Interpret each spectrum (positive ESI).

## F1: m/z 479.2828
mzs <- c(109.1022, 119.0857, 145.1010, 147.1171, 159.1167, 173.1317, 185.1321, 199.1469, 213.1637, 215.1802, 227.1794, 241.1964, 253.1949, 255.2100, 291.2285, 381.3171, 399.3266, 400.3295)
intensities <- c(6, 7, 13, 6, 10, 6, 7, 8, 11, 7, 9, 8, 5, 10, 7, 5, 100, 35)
label <- c(NA, "C9H11+", "C11H13+", "C11H15+", "C12H15+", "C13H17+", "C14H17+", NA, "C16H21+", "C16H23+", "C17H23+", NA, "C19H25+", "C19H27+", NA, NA, "C27H43O2+ (loss of SO3)", NA)
Interpretation: Likely formula C27H46O7S ([M+H-2H2O]+, ion C27H43O5S+). Likely class: Steroids and steroid derivatives. (p = 0.79). Retention time: 323 s.

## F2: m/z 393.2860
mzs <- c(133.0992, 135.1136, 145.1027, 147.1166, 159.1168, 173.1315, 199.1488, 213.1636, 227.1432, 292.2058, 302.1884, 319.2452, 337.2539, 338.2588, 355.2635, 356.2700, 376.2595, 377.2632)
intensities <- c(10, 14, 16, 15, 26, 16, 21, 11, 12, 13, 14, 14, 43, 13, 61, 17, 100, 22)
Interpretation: Best ion formula, uncertain: C21H37N4O3+. This ion alone may not settle the call. Retention time: 365 s.

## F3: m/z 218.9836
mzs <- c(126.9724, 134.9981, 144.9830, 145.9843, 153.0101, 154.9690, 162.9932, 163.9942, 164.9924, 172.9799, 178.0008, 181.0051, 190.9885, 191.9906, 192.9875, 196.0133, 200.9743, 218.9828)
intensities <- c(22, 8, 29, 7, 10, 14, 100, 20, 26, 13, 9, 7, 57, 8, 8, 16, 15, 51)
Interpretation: Likely inorganic or metal-containing ion. (p = 0.80). Retention time: 13 s.

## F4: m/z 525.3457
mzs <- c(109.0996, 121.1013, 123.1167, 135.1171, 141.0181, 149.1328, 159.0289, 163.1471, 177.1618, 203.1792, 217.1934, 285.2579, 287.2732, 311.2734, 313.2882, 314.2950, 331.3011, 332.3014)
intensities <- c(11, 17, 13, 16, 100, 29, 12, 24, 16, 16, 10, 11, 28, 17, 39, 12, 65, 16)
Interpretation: By mass alone: 159.0289 C6H7O5+, 149.1328 C11H17+, 141.0181 C6H5O4+, 135.1171 C10H15+, 123.1167 C9H15+, 121.1013 C9H13+. Retention time: 366 s.

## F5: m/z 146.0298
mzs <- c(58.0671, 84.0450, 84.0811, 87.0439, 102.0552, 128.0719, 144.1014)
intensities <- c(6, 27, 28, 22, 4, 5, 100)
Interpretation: Unknown. Retention time: 15 s.

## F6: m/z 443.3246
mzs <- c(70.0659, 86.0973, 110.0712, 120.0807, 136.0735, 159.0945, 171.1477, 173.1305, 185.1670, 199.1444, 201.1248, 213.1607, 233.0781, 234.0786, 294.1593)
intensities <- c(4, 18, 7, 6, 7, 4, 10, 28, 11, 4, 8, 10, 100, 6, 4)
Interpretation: By mass alone: 120.0807 C8H10N+, 110.0712 C5H8N3+. Retention time: 252 s.

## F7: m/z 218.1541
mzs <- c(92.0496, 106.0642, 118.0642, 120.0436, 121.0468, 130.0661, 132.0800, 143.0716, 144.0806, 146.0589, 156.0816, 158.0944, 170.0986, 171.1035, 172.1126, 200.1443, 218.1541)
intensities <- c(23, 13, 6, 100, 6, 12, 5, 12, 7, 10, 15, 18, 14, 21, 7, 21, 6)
label <- c("C6H6N+", "C7H8N+", "C8H8N+", "C7H6NO+ (loss of C7H14)", NA, NA, "C9H10N+ (loss of C5H10O)", NA, "C10H10N+ (loss of C4H10O)", NA, "C11H10N+ (loss of C3H10O)", NA, NA, "C12H13N+•", "C12H14N+ (loss of C2H6O)", "C14H18N+ (loss of H2O)", "precursor")
Interpretation: Best ion formula, uncertain: C14H20NO+. The call may need more than this one scan. (p = 0.74). Retention time: 369 s.

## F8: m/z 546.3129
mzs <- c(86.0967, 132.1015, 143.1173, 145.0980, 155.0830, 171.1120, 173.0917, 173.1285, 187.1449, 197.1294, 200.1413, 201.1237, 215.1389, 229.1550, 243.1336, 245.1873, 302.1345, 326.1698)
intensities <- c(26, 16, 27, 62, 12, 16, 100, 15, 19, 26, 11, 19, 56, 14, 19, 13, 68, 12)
label <- c("C5H12N+", "C6H14NO2+", "C7H15N2O+", "C6H13N2O2+", NA, "C8H15N2O2+", "C7H13N2O3+", "C8H17N2O2+", "C9H19N2O2+", "C10H17N2O2+", NA, "C9H17N2O3+", "C10H19N2O3+", "C11H21N2O3+", "C11H19N2O4+", NA, "C12H20N3O6+", NA)
Interpretation: Best ion formula, uncertain: C24H44N5O9+. (p = 0.65). Retention time: 218 s.

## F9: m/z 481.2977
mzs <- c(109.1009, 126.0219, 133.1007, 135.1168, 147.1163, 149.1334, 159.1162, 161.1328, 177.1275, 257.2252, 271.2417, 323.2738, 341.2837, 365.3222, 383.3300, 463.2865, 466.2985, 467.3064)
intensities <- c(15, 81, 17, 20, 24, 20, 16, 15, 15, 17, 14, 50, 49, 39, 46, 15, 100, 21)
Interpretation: Mass differences fit H2O to 463.2865. By mass alone: 161.1328 C12H17+, 147.1163 C11H15+, 135.1168 C10H15+, 133.1007 C10H13+, 109.1009 C8H13+. Retention time: 354 s.

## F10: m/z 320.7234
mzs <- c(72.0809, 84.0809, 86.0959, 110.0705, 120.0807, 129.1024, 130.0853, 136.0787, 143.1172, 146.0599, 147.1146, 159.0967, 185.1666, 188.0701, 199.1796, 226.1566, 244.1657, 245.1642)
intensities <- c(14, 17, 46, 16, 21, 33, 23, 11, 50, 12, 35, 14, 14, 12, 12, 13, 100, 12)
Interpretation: By mass alone: 120.0807 C8H10N+, 86.0959 C5H12N+, 84.0809 C5H10N+, 72.0809 C4H10N+. Retention time: 220 s.

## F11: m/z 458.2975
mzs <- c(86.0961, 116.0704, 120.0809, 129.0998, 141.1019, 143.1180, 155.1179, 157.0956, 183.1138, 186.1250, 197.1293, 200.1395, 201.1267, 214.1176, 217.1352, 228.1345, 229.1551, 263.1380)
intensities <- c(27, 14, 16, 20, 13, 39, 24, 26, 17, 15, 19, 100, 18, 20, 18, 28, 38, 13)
label <- c("C5H12N+", "C5H10NO2+", "C8H10N+", NA, "C7H13N2O+", "C7H15N2O+", "C8H15N2O+", NA, "C9H15N2O2+", NA, "C10H17N2O2+", "C9H18N3O2+", "C14H17O+", "C9H16N3O3+", NA, "C10H18N3O3+", "C11H21N2O3+", NA)
Interpretation: Best ion formula, uncertain: C21H40N5O6+. (p = 0.59). Retention time: 232 s.

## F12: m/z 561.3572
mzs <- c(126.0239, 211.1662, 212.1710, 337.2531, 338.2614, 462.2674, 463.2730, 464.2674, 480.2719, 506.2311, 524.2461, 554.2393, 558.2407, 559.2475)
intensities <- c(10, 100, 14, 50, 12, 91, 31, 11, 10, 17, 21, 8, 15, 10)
label <- c("C5H6N2S+•", NA, NA, "C16H37N2O3S+", NA, "C26H40NO4S+ (loss of C2H13NO3)", NA, "C22H42NO7S+ (loss of C6H11N)", NA, NA, NA, NA, NA, NA)
Interpretation: Likely formula C28H49NO7S ([M+NH4]+, ion C28H53N2O7S+). Likely class: Steroids and steroid derivatives. (p = 0.80). Retention time: 294 s.

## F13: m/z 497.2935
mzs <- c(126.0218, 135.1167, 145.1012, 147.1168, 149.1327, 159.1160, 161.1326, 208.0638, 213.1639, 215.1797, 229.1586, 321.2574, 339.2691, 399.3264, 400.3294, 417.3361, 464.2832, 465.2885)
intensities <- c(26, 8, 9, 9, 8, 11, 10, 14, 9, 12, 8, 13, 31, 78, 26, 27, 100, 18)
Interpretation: Composition C27H45O6S+; not identified further. Some main peaks are unassigned, so the spectrum may be mixed. Retention time: 321 s.

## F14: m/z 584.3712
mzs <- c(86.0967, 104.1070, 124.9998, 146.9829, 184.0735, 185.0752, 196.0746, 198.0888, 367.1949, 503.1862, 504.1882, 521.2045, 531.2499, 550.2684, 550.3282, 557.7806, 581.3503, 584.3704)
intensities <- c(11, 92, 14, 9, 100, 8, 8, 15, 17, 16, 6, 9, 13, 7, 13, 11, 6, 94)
label <- c("C5H12N+", "C5H14NO+", "C2H6O4P+", NA, "C5H15NO4P+", NA, NA, "C6H17NO4P+", NA, NA, NA, NA, NA, NA, "C30H49NO6P+ (loss of CH6O)", NA, NA, "precursor")
Interpretation: Tentatively the lipid LPC 23:5 (C31H54NO7P, [M+H]+). (p = 0.83). Retention time: 407 s.

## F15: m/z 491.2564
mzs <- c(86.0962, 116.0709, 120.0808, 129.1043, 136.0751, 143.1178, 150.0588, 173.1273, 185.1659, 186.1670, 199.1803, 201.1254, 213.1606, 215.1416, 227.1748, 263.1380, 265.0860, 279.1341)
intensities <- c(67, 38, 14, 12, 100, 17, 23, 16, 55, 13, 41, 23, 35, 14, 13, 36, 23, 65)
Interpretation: By mass alone: 143.1178 C7H15N2O+, 120.0808 C8H10N+, 116.0709 C5H10NO2+, 86.0962 C5H12N+. Retention time: 214 s.

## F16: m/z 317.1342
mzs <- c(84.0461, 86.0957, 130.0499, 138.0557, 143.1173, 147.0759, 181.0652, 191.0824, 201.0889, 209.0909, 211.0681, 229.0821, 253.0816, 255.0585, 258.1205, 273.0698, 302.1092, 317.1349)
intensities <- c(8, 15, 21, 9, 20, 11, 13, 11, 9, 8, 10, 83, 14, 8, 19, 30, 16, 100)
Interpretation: By mass alone: 147.0759 C5H11N2O3+, 130.0499 C5H8NO3+. Retention time: 24 s.

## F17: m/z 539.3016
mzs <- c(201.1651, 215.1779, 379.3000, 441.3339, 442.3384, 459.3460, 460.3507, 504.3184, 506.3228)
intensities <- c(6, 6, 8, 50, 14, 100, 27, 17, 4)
label <- c(NA, NA, "C22H44NaOS+", "C27H46NaO3+ (loss of H2O4S)", NA, "C27H48NaO4+ (loss of SO3)", NA, NA, NA)
Interpretation: Likely formula C27H48O7S ([M+Na]+, ion C27H48NaO7S+). Likely class: Steroids and steroid derivatives. (p = 0.85). Retention time: 357 s.

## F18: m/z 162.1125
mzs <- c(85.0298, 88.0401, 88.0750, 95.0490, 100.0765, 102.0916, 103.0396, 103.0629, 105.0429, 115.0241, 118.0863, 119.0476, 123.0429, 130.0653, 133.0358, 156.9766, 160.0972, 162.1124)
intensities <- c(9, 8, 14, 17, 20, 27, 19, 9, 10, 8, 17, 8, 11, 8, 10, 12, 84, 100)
label <- c(NA, "C3H6NO2+ (loss of C4H10O)", "C4H10NO+ (loss of C3H6O2)", "C6H7O+ (loss of CH9NO2)", "C5H10NO+ (loss of C2H6O2)", "C5H12NO+ (loss of C2H4O2)", "C4H7O3+ (loss of C3H9N)", NA, NA, NA, "C5H12NO2+ (loss of C2H4O)", NA, NA, NA, NA, NA, NA, "precursor")
Interpretation: Composition C7H16NO3+; not identified further. Likely class: Organonitrogen compounds. A better scan would help confirm this. (p = 0.98). Retention time: 16 s.

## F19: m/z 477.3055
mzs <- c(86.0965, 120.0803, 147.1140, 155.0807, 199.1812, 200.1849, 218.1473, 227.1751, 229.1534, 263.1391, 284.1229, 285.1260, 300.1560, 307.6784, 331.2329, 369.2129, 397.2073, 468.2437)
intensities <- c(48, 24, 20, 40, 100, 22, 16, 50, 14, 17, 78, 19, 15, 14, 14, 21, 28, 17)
label <- c("C5H12N+", "C8H10N+", NA, "C7H11N2O2+", "C11H23N2O+", NA, NA, "C12H23N2O2+", NA, "C14H19N2O3+", NA, NA, NA, NA, "C15H31N4O4+", "C17H29N4O5+", NA, NA)
Interpretation: Likely formula C23H42N4O5 ([M+Na]+, ion C23H42N4NaO5+). This ion alone may not settle the call. (p = 0.74). Retention time: 251 s.

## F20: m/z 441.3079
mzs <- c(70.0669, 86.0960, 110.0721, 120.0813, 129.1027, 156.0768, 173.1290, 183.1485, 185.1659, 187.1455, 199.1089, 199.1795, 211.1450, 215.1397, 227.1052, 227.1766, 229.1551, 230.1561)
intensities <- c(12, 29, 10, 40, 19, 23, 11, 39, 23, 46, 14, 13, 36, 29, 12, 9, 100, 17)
label <- c(NA, "C5H12N+", "C5H8N3+", "C8H10N+", "C6H13N2O+", "C6H10N3O2+", "C8H17N2O2+", "C10H19N2O+", NA, NA, NA, "C11H23N2O+", "C11H19N2O2+", "C10H19N2O3+", "C13H13N3O+•", NA, "C11H21N2O3+", NA)
Interpretation: Likely formula C22H40N4O5 ([M+H]+, ion C22H41N4O5+). (p = 0.82). Retention time: 234 s.

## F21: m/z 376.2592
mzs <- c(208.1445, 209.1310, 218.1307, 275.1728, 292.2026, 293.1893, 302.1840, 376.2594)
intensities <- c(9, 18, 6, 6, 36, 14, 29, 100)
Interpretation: [M+H]+ of C21H33N3O3; best candidate, uncertain: CC(C)(C)C(=O)Nc1cc(NC(=O)C(C)(C)C)cc(NC(=O)C(C)(C)C)c1. Retention time: 364 s.

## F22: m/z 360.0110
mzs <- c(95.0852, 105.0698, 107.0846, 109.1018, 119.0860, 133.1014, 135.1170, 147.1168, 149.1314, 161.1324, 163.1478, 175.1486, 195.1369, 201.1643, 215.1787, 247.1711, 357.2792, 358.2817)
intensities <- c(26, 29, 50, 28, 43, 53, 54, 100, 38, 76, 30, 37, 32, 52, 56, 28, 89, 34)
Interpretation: By mass alone: 147.1168 C11H15+, 135.1170 C10H15+, 133.1014 C10H13+, 119.0860 C9H11+, 105.0698 C8H9+, 95.0852 C7H11+. Retention time: 383 s.

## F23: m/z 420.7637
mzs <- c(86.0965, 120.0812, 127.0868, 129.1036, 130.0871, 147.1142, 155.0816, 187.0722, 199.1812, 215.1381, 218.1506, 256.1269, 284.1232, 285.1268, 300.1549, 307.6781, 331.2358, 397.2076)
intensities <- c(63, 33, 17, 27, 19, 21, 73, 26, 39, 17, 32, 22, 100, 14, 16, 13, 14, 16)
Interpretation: By mass alone: 155.0816 C7H11N2O2+, 127.0868 C6H11N2O+, 120.0812 C8H10N+, 86.0965 C5H12N+. Retention time: 225 s.

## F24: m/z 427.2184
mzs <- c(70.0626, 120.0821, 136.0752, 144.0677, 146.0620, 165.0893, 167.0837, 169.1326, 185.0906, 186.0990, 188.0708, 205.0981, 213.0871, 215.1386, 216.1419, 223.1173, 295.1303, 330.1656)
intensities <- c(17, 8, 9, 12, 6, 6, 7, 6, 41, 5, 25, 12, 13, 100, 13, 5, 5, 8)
label <- c(NA, NA, "C8H10NO+", "C9H8N2+•", NA, NA, NA, "C9H17N2O+", NA, NA, "C11H10NO2+", "C11H13N2O2+", "C9H13N2O4+", "C10H19N2O3+", NA, "C9H19O6+", NA, "C14H24N3O6+ (loss of C5H7NO)")
Interpretation: Likely formula C19H30N4O7 ([M+H]+, ion C19H31N4O7+). (p = 0.85). Retention time: 56 s.
Ranked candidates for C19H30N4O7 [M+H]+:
CC(C)C(NC(=O)C1CCCN1C(=O)C(CC(=O)O)NC(=O)C1CCCN1)C(=O)O (in silico) (0.18)
none of these (0.82)

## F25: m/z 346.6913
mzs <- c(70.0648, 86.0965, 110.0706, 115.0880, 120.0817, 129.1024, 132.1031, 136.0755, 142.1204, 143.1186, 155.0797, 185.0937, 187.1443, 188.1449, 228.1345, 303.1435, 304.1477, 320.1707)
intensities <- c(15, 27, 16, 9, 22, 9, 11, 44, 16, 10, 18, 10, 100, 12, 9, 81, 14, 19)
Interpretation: By mass alone: 136.0755 C8H10NO+, 129.1024 C6H13N2O+, 86.0965 C5H12N+, 70.0648 C4H8N+. Retention time: 199 s.

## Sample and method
Source given for the study: food metagenome
Instrument: maXis
Sample metadata: method: C18 reverse phase UHPLC, ESI positive, Bruker maXis impact HD; material: Mackerel_raw
Title: GFOP - Food - Beverage - Data set 1
MassIVE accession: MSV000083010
